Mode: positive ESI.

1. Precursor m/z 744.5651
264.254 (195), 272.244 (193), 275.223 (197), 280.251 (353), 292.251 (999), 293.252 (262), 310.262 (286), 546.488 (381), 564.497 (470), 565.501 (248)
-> Mass differences fit C6H12O6 to 564.497. Retention time: 6.6 min.

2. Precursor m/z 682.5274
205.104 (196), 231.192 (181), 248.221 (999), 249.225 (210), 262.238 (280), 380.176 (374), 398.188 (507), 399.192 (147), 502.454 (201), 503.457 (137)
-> Best ion formula, uncertain: C39H72NO8+. Retention time: 6.7 min.

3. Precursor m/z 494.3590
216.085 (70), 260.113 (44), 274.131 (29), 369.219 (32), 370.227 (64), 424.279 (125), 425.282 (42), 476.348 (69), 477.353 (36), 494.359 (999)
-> Mass differences fit H2O to 476.348. Retention time: 7.0 min.

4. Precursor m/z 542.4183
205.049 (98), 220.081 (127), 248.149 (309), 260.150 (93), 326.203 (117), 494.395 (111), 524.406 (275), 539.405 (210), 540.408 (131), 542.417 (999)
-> Mass differences fit H2O to 524.406. Retention time: 7.3 min.

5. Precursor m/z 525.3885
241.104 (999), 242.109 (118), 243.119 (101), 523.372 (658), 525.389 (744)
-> Tentative formulas, best first: C33H53N2OS+ (84% of fragment height). Retention time: 7.4 min.

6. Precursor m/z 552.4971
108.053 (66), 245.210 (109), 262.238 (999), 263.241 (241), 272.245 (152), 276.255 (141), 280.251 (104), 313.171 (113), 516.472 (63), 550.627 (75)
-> Tentative formulas, best first: C34H66NO4+ (25% of fragment height). Retention time: 7.4 min.

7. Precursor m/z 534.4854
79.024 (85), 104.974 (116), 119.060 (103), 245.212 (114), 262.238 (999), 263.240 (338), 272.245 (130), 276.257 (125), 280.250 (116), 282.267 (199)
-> Low-mass fragments fit 119.060 C7H7N2+. Retention time: 7.4 min.

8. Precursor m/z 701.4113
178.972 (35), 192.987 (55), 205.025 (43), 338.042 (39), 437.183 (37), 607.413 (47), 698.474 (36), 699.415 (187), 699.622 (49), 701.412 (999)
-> Best ion formula, uncertain: C42H63KO4P+. This ion alone may not settle the call. Retention time: 8.5 min.

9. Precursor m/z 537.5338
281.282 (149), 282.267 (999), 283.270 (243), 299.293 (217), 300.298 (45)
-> Tentative formulas, best first: C34H69N2O2+ (47% of fragment height). Retention time: 8.7 min.

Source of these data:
Species named by the depositors: Several mushrooms species
Acquired on: impact HD
Sample: extract: methanol; material: mushroom fruiting body tissue; setting: wild collected, mushroom festival, rural
Title: Mount Pisgah Mushrooms 2019 Samples
